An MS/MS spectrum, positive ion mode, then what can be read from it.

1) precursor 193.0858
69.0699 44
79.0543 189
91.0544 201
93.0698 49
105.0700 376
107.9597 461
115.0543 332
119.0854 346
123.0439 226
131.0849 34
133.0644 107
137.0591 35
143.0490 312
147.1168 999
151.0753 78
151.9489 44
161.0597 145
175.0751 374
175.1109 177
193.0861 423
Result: Ion formula C11H13O3+; adduct and structure open. Confidence 1.00.
Annotated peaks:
- m/z 193.0861 precursor
- m/z 175.0751 C11H11O2+ loss of H2O
- m/z 161.0597 C10H9O2+ loss of CH4O
- m/z 151.0753 C9H11O2+ loss of C2H2O
- m/z 143.0490 C10H7O+ loss of CH6O2
- m/z 133.0644 C9H9O+ loss of C2H4O2
- m/z 123.0439 C7H7O2+ loss of C4H6O
- m/z 119.0854 C9H11+ loss of C2H2O3
- m/z 115.0543 C9H7+ loss of C2H6O3
- m/z 105.0700 C8H9+ loss of C3H4O3
- m/z 93.0698 C7H9+
- m/z 91.0544 C7H7+
- m/z 79.0543 C6H7+
- m/z 69.0699 C5H9+
